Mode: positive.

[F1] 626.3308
70.066 ... 97 (C4H8N+)
72.082 ... 6 (C4H10N+)
86.097 ... 4 (C5H12N+)
116.071 ... 19 (C5H10NO2+)
136.076 ... 10 (C8H10NO+)
138.831 ... 5
183.149 ... 64 (C10H19N2O+)
206.057 ... 15 (C9H8N3O3+)
211.144 ... 61 (C11H19N2O2+)
230.114 ... 18 (C9H16N3O4+)
267.088 ... 5
273.135 ... 100 (C14H17N4O2+)
285.099 ... 7 (C14H13N4O3+)
301.130 ... 50
326.208 ... 27 (C16H28N3O4+)
337.224 ... 4
338.818 ... 4
398.183 ... 32 (C20H24N5O4+)
450.159 ... 4
458.498 ... 4
463.544 ... 4
What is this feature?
Ion C31H44N7O7+, likely [M+H]+ of C31H43N7O7; structure open. (p = 0.82). Observed at 776 s.

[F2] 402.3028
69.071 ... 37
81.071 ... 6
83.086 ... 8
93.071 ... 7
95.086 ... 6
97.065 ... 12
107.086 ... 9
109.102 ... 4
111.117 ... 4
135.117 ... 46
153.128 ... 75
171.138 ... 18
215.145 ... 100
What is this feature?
Low-mass fragments fit 171.138 C10H19O2+, 153.128 C10H17O+, 135.117 C10H15+, 107.086 C8H11+, 97.065 C6H9O+, 95.086 C7H11+, 93.071 C7H9+. No confident formula. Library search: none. Observed at 771 s.

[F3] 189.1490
57.071 ... 8 (C4H9+)
67.055 ... 6 (C5H7+)
69.071 ... 100 (C5H9+)
71.087 ... 5 (C5H11+)
81.071 ... 10 (C6H9+)
83.050 ... 6 (C5H7O+)
83.086 ... 30 (C6H11+)
93.071 ... 37 (C7H9+)
95.086 ... 25 (C7H11+)
97.066 ... 22 (C6H9O+)
98.976 ... 7
105.070 ... 7 (C8H9+)
107.086 ... 30 (C8H11+)
109.102 ... 11 (C8H13+)
111.118 ... 18 (C8H15+)
122.909 ... 5
126.860 ... 5
135.117 ... 82 (C10H15+)
143.087 ... 5
153.128 ... 22 (C10H17O+)
161.097 ... 36
176.055 ... 5
Identity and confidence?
[M+H]+ of C10H20O3; a weak lead is 3-Hydroxydecanoic acid, CCCCCCCC(O)CC(=O)O or something close to it. (p = 0.51). Observed at 771 s.
Ranked candidates for C10H20O3 [M+H]+: 10-Hydroxydecanoic acid, O=C(O)CCCCCCCCCO, p=6%; 3-Hydroxydecanoic acid, CCCCCCCC(O)CC(=O)O, p=5%; other, p=89%

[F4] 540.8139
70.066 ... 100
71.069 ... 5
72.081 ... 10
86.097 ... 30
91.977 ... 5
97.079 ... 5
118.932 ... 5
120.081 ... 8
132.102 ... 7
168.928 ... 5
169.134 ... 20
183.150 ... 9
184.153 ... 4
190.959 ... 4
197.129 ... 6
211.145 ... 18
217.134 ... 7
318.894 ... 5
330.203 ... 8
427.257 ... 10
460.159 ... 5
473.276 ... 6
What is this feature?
Low-mass fragments fit 169.134 C9H17N2O+, 132.102 C6H14NO2+, 120.081 C8H10N+, 86.097 C5H12N+, 72.081 C4H10N+. No confident formula. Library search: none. Observed at 783 s.

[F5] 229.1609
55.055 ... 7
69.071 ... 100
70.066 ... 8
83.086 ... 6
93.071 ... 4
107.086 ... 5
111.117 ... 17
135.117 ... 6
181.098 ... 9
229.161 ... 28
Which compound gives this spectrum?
Low-mass fragments fit 135.117 C10H15+, 111.117 C8H15+. No confident formula. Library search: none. Observed at 775 s.

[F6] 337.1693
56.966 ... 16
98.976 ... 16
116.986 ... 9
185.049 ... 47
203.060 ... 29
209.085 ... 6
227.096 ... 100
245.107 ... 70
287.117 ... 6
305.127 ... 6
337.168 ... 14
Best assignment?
Reads as calcium adduct ion (CaC17H29O4+). (p = 0.76). Observed at 772 s.

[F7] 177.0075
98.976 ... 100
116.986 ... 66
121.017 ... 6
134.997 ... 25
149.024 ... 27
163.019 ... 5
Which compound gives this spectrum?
Reads as calcium adduct ion (CaC4H9O5+). (p = 0.90). Observed at 777 s.

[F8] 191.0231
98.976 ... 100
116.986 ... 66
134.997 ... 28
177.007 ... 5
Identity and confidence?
Reads as calcium adduct ion (CaC5H11O5+). (p = 0.88). Observed at 768 s.

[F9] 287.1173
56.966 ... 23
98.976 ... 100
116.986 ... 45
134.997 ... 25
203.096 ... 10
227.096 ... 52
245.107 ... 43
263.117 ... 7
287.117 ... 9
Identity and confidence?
Reads as calcium adduct ion (CaC12H23O5+). (p = 0.89). Observed at 785 s.

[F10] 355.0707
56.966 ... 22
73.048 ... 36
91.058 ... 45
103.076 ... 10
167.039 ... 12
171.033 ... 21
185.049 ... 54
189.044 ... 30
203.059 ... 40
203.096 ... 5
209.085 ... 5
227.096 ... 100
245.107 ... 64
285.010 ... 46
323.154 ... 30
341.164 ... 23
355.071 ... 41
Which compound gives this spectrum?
Reads as siloxane background ion. A better scan would help confirm this. (p = 0.93). Observed at 770 s.

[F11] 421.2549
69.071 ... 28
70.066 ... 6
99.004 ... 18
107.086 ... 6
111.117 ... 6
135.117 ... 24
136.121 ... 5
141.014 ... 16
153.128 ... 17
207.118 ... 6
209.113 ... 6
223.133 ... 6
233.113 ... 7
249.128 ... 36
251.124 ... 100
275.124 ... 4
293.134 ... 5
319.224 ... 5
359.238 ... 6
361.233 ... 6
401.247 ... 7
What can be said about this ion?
Low-mass fragments fit 153.128 C10H17O+, 135.117 C10H15+, 111.117 C8H15+, 107.086 C8H11+. No confident formula. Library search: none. Observed at 775 s.

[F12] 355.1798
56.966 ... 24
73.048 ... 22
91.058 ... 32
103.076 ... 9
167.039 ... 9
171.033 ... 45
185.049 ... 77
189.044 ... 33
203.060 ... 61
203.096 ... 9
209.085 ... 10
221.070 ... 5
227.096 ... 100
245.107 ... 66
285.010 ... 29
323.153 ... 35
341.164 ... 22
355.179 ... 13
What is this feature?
Reads as metal adduct ion. (p = 0.52). Observed at 773 s.

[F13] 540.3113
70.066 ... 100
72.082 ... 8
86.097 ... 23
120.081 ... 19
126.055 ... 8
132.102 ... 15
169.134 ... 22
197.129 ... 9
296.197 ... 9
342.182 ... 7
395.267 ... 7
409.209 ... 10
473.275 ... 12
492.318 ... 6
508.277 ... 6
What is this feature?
Low-mass fragments fit 169.134 C9H17N2O+, 132.102 C6H14NO2+, 126.055 C6H8NO2+, 120.081 C8H10N+, 86.097 C5H12N+. No confident formula. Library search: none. Observed at 775 s.

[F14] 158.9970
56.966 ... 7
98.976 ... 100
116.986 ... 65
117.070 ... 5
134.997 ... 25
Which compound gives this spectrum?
Reads as inorganic or metal-containing ion. (p = 0.80). Observed at 780 s.

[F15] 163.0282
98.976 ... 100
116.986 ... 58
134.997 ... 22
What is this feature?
Reads as inorganic or metal-containing ion. (p = 0.80). Observed at 778 s.

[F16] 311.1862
57.071 ... 16 (C4H9+)
111.045 ... 7 (C6H7O2+)
153.055 ... 9 (C8H9O3+)
181.050 ... 5 (C9H9O4+)
191.107 ... 5 (C12H15O2+)
209.118 ... 100 (C12H17O3+)
237.113 ... 92 (C13H17O4+)
255.123 ... 24 (C13H19O5+)
293.175 ... 9 (C17H25O4+)
311.186 ... 10 (C17H27O5+ precursor)
What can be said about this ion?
Ion C17H27O5+, likely [M+H]+ of C17H26O5; structure open. (p = 0.89). Observed at 777 s.

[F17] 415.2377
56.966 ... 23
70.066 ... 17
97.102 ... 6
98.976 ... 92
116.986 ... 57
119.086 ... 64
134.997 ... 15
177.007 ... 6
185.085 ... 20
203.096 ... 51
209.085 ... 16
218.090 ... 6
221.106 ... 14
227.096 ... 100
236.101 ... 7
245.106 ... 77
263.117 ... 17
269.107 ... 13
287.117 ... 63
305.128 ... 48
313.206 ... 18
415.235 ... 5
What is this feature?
Low-mass fragments fit 119.086 C9H11+, 97.102 C7H13+. No confident formula. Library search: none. Observed at 768 s.

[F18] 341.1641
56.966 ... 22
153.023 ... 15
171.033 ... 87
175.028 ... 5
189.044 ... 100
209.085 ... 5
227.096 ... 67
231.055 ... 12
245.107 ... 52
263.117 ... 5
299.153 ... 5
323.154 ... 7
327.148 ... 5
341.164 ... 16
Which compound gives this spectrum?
Reads as metal adduct ion. (p = 0.57). Observed at 773 s.

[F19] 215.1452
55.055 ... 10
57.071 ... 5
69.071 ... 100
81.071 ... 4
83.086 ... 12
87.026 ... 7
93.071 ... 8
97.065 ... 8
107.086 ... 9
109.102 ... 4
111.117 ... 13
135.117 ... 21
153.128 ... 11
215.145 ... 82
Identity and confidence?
Low-mass fragments fit 153.128 C10H17O+, 135.117 C10H15+, 111.117 C8H15+, 107.086 C8H11+, 97.065 C6H9O+, 93.071 C7H9+, 83.086 C6H11+. No confident formula. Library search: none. Observed at 774 s.

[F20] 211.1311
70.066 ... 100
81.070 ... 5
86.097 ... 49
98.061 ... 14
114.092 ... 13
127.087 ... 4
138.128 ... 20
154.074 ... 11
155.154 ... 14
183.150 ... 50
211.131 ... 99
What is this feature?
Low-mass fragments fit 138.128 C9H16N+, 86.097 C5H12N+. No confident formula. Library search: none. Observed at 784 s.

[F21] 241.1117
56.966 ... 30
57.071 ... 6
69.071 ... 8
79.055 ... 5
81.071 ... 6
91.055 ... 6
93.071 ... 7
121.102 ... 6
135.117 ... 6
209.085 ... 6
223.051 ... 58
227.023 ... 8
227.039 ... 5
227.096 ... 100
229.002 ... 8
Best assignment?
Low-mass fragments fit 135.117 C10H15+, 121.102 C9H13+, 91.055 C7H7+. No confident formula. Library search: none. Observed at 770 s.

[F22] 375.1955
67.055 ... 8 (C5H7+)
76.022 ... 19 (C2H6NS+)
81.071 ... 35 (C6H9+)
91.055 ... 6 (C7H7+)
95.050 ... 8 (C6H7O+)
95.086 ... 30 (C7H11+)
105.070 ... 4 (C8H9+)
107.086 ... 8 (C8H11+)
116.017 ... 25 (C4H6NOS+)
119.086 ... 14 (C9H11+)
121.102 ... 4 (C9H13+)
133.102 ... 9 (C10H13+)
135.117 ... 8 (C10H15+)
137.133 ... 40 (C10H17+)
144.012 ... 21 (C5H6NO2S+)
161.133 ... 29 (C12H17+)
162.022 ... 100 (C5H8NO3S+)
179.049 ... 27
179.144 ... 33 (C12H19O+)
272.169 ... 4 (C14H26NO2S+)
282.153 ... 4 (C15H24NO2S+)
375.195 ... 5 (C17H31N2O5S+ precursor)
Best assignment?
Ion formula probably C17H31N2O5S+. (p = 0.62). Observed at 768 s.

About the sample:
Organism: Pseudomonas donghuensis
Instrument: Q Exactive
Preparation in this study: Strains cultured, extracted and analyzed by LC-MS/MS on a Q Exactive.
Strain: HYS
Project: Tiny Earth JGI strains Batch 1
Repository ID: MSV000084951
